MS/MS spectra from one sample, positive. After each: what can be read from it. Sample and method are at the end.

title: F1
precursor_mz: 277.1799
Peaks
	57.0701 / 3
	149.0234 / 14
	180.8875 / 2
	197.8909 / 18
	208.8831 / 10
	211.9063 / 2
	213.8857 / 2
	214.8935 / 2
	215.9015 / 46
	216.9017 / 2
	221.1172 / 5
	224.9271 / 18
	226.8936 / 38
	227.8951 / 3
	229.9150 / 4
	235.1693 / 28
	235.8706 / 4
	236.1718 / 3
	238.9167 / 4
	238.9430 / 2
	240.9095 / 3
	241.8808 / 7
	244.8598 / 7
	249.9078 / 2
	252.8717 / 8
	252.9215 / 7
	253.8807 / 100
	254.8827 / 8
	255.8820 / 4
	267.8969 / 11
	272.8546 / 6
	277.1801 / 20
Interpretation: Mass differences fit C2H2O to 235.1693. Ion formula probably C17H25O3+. Some main peaks are unassigned, so the spectrum may be mixed. Eluted at 14.5 min.

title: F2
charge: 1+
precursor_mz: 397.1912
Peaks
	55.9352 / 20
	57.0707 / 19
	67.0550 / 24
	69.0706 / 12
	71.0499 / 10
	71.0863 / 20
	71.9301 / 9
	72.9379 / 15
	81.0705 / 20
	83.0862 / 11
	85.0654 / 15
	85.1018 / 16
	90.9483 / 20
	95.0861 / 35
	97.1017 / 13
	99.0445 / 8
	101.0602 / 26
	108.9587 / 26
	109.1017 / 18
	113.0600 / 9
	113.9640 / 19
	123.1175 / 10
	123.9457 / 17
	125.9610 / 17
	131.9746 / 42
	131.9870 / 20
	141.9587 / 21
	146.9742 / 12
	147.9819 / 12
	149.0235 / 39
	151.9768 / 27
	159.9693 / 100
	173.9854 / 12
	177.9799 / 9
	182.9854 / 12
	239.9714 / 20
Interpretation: Low-mass fragments fit 109.1017 C8H13+, 101.0602 C5H9O2+, 95.0861 C7H11+, 85.1018 C6H13+, 81.0705 C6H9+, 71.0863 C5H11+, 67.0550 C5H7+, 57.0707 C4H9+. Eluted at 14.8 min.

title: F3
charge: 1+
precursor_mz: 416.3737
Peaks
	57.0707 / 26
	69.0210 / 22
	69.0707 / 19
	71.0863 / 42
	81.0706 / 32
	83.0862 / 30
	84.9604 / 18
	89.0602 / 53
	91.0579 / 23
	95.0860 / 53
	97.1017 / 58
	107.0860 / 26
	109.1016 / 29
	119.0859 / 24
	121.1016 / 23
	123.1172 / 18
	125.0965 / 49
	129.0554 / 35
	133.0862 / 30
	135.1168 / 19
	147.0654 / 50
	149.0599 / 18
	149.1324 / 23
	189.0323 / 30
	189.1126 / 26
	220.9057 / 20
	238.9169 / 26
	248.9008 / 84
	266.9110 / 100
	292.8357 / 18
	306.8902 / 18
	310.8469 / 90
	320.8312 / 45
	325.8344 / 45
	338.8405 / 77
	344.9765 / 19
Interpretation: Ion formula probably C24H50NO4+. Another ion of the same compound would help confirm this. Eluted at 14.8 min.

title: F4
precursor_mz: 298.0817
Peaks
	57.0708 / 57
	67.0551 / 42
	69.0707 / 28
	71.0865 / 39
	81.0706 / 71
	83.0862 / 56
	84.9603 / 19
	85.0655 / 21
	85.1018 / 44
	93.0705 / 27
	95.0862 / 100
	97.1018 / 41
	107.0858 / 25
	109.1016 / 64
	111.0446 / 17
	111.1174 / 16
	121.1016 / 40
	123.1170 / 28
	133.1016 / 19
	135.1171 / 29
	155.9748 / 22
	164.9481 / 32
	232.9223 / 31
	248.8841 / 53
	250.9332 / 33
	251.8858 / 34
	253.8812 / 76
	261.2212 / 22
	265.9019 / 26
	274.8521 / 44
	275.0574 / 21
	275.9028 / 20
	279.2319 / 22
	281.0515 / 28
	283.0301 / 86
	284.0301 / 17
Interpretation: Low-mass fragments fit 97.1018 C7H13+, 95.0862 C7H11+, 85.1018 C6H13+, 83.0862 C6H11+, 81.0706 C6H9+, 71.0865 C5H11+, 67.0551 C5H7+, 57.0708 C4H9+. Eluted at 14.8 min.

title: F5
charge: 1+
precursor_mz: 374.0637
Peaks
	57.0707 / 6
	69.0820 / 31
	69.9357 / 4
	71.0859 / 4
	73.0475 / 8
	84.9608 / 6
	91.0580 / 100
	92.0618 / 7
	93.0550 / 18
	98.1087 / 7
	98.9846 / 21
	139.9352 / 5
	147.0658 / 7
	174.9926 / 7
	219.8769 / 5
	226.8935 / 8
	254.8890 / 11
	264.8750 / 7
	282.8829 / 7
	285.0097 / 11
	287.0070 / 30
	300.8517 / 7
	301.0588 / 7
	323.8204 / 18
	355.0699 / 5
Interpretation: Low-mass fragments fit 93.0550 C3H9O3+, 57.0707 C4H9+. Eluted at 14.9 min.

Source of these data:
Mass spectrometer: Q Exactive Plus
Run type: pooled QC
Dataset: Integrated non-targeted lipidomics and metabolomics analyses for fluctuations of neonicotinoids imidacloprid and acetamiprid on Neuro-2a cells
